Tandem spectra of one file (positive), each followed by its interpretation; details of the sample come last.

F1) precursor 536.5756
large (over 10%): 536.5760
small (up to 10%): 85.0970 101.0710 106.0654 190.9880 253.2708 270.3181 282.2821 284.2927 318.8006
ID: Best ion formula, uncertain: C36H74NO+. A better scan would help confirm this. RT = 10.4 min

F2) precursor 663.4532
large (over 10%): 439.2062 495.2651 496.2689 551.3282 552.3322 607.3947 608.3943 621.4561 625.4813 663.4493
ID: Tentatively Tris(2,4-di-tert-butylphenyl)phosphate, CC(C)(C)c1ccc(OP(=O)(Oc2ccc(C(C)(C)C)cc2C(C)(C)C)Oc2ccc(C(C)(C)C)cc2C(C)(C)C)c(C(C)(C)C)c1 (C42H63O4P, [M+H]+). Estimated probability 0.50. RT = 11.8 min.
Peak formulas, by exact mass: 663.4493 C42H64O4P+ (precursor); 608.3943 C38H57O4P+•; 607.3947 C38H56O4P+ loss of C4H8; 552.3322 C34H49O4P+•; 551.3282 C34H48O4P+; 495.2651 C30H40O4P+
Structure candidates for C42H63O4P [M+H]+, most likely first: Tris(2,4-di-tert-butylphenyl)phosphate, CC(C)(C)c1ccc(OP(=O)(Oc2ccc(C(C)(C)C)cc2C(C)(C)C)Oc2ccc(C(C)(C)C)cc2C(C)(C)C)c(C(C)(C)C)c1 50%; tris(3,5-ditert-butylphenyl) phosphate, CC(C)(C)c1cc(OP(=O)(Oc2cc(C(C)(C)C)cc(C(C)(C)C)c2)Oc2cc(C(C)(C)C)cc(C(C)(C)C)c2)cc(C(C)(C)C)c1 5%; tris(3,4-ditert-butylphenyl) phosphate, CC(C)(C)c1ccc(OP(=O)(Oc2ccc(C(C)(C)C)c(C(C)(C)C)c2)Oc2ccc(C(C)(C)C)c(C(C)(C)C)c2)cc1C(C)(C)C 4%; tris(2,6-ditert-butylphenyl) phosphate, CC(C)(C)c1cccc(C(C)(C)C)c1OP(=O)(Oc1c(C(C)(C)C)cccc1C(C)(C)C)Oc1c(C(C)(C)C)cccc1C(C)(C)C 3%; tris(2,3-ditert-butylphenyl) phosphate, CC(C)(C)c1cccc(OP(=O)(Oc2cccc(C(C)(C)C)c2C(C)(C)C)Oc2cccc(C(C)(C)C)c2C(C)(C)C)c1C(C)(C)C 3%; not listed 35%

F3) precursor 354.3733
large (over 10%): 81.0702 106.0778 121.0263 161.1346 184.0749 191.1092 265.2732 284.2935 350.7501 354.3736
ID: By mass alone: 81.0702 C6H9+. RT = 10.4 min

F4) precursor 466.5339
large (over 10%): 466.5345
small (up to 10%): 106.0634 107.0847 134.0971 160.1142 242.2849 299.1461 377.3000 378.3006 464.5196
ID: Best ion formula, uncertain: C32H68N+. RT = 10.2 min

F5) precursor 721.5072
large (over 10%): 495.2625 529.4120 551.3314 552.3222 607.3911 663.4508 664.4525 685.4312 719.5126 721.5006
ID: Best ion formula, uncertain: C44H70N2O4P+. This ion alone may not settle the call. RT = 11.8 min

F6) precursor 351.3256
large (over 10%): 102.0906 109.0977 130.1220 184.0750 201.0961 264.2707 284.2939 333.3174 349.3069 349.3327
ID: Unassigned. RT = 10.5 min

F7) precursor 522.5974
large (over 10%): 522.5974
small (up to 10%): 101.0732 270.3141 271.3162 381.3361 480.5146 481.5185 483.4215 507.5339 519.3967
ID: Best ion formula, uncertain: C36H76N+. RT = 10.4 min

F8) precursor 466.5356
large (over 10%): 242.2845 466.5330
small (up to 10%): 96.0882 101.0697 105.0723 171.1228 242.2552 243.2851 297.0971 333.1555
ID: Best ion formula, uncertain: C32H68N+. RT = 10.7 min

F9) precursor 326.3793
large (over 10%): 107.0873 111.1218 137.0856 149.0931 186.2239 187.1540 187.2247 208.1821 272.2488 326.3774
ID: Best ion formula, uncertain: C22H48N+. Much of the strong signal is not assigned to this ion. RT = 8.1 min

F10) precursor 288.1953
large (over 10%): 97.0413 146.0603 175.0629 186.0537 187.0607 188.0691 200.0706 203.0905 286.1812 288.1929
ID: Best ion formula, uncertain: C18H26NO2+. RT = 10.5 min

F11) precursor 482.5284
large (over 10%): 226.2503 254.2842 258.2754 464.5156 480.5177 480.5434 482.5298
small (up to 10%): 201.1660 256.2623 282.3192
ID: Composition C32H68NO+; not identified further. A better scan would help confirm this. RT = 11.3 min

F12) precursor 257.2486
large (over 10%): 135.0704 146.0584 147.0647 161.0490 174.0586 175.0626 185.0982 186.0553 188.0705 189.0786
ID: No confident match or formula. RT = 9.1 min

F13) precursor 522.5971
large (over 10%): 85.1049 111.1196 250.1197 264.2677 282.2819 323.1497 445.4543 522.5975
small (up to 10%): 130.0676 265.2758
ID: Best ion formula, uncertain: C36H76N+. RT = 8.9 min

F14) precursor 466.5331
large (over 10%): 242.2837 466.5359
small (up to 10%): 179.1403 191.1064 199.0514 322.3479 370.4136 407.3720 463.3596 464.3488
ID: Best ion formula, uncertain: C32H68N+. RT = 9.1 min

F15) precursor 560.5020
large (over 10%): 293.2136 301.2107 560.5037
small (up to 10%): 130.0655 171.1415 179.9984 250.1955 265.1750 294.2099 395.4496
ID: Composition C34H67NNaO3+; not identified further. This ion alone may not settle the call. RT = 9.1 min

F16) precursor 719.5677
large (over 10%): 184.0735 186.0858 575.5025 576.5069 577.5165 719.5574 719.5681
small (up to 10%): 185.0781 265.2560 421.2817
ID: A weak lead: SM 34:1;O3, C39H79N2O7P, [M+H]+. Estimated probability 0.58. RT = 9.9 min.
Peak formulas, by exact mass: 719.5681 C39H80N2O7P+ (precursor); 421.2817 C20H42N2O5P+; 184.0735 C5H15NO4P+

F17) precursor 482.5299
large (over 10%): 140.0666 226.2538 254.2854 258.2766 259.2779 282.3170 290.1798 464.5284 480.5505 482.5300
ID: Composition C32H68NO+; not identified further. A better scan would help confirm this. RT = 11.8 min

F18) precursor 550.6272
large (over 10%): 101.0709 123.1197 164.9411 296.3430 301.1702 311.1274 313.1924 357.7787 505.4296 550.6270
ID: Best ion formula, uncertain: C38H80N+. Much of the strong signal is not assigned to this ion. RT = 11.7 min

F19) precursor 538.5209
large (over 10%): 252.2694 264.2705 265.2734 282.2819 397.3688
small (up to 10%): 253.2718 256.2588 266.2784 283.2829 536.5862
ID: Composition C34H68NO3+; not identified further. A better scan would help confirm this. RT = 9.0 min

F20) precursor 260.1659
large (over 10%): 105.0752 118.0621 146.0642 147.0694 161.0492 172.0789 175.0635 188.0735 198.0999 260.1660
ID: [M+H]+ of C16H21NO2; a weak lead is 2-heptyl-3-hydroxy-4(1H)-Quinolone, CCCCCCCc1nc2ccccc2c(O)c1O or something close to it. Much of the strong signal is not assigned to this ion. RT = 8.5 min

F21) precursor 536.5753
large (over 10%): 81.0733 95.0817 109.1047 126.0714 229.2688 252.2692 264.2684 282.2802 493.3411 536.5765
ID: Best ion formula, uncertain: C36H74NO+. RT = 9.7 min

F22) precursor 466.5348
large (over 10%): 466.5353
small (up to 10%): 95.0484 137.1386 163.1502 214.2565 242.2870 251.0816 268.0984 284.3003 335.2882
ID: Best ion formula, uncertain: C32H68N+. A better scan would help confirm this. RT = 11.8 min

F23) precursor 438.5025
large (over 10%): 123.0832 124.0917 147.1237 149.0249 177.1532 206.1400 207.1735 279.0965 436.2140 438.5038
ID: Best ion formula, uncertain: C30H64N+. Much of the strong signal is not assigned to this ion. RT = 10.0 min

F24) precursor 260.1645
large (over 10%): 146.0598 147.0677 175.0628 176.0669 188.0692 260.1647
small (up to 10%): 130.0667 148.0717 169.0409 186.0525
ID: [M+H]+ of C16H21NO2; a weak lead is 2-heptyl-3-hydroxy-4(1H)-Quinolone, CCCCCCCc1nc2ccccc2c(O)c1O or something close to it. Class: Quinolines and derivatives. Estimated probability 0.54. RT = 10.6 min.
Peak formulas, by exact mass: 260.1647 C16H22NO2+ (precursor); 188.0692 C11H10NO2+ loss of C5H12; 175.0628 C10H9NO2+•; 147.0677 C9H9NO+•; 146.0598 C9H8NO+
Structure candidates for C16H21NO2 [M+H]+, most likely first: 2-heptyl-3-hydroxy-4(1H)-Quinolone, CCCCCCCc1nc2ccccc2c(O)c1O 34%; not listed 66%

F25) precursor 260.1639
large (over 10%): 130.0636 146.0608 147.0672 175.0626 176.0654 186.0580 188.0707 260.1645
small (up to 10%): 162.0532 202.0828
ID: Likely formula C16H21NO2 ([M+H]+, ion C16H22NO2+). Class: Quinolines and derivatives. Estimated probability 0.89. RT = 11.7 min.
Peak formulas, by exact mass: 260.1645 C16H22NO2+ (precursor); 188.0707 C11H10NO2+ loss of C5H12; 175.0626 C10H9NO2+•; 147.0672 C9H9NO+•; 146.0608 C9H8NO+
Structure candidates for C16H21NO2 [M+H]+, most likely first: 2-heptyl-3-hydroxy-4(1H)-Quinolone, CCCCCCCc1nc2ccccc2c(O)c1O 18%; not listed 82%

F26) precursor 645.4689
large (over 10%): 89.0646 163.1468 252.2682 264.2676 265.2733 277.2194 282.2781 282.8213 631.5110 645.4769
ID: No confident match or formula. RT = 11.2 min

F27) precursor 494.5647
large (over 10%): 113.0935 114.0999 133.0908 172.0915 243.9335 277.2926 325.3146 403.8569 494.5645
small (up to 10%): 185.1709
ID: Best ion formula, uncertain: C34H72N+. A better scan would help confirm this. RT = 8.5 min

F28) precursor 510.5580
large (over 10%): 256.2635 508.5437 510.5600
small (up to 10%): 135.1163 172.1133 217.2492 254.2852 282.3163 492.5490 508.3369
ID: Composition C34H72NO+; not identified further. A better scan would help confirm this. RT = 11.6 min

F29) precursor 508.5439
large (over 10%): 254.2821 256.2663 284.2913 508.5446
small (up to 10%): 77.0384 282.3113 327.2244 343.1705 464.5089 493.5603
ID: Best ion formula, uncertain: C34H70NO+. A better scan would help confirm this. RT = 11.7 min

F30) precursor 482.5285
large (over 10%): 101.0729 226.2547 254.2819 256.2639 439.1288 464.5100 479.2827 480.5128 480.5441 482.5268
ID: Best ion formula, uncertain: C32H68NO+. A better scan would help confirm this. RT = 9.8 min

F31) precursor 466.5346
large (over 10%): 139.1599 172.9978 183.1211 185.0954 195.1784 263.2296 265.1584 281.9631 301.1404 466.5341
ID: Best ion formula, uncertain: C32H68N+. A better scan would help confirm this. Much of the strong signal is not assigned to this ion. RT = 8.6 min

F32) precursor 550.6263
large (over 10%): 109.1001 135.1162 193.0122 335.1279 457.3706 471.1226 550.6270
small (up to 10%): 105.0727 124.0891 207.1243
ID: Best ion formula, uncertain: C38H80N+. A better scan would help confirm this. RT = 10.1 min

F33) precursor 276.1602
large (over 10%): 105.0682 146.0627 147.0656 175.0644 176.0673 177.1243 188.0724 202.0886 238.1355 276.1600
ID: Likely formula C16H21NO3 ([M+H]+, ion C16H22NO3+). Much of the strong signal is not assigned to this ion. RT = 9.7 min

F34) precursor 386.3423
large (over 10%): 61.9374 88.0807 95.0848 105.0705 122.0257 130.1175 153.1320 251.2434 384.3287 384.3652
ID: Best ion formula, uncertain: C26H44NO+. Much of the strong signal is not assigned to this ion. RT = 9.7 min

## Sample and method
Species: Pseudomonas aeruginosa
Mass spectrometer: maXis
Treatment: no bicarbonate (control)
Strain: PAO1
Dataset: Bicarbonate and Pseudomonas 3D
Keywords: 3D Microbial culture
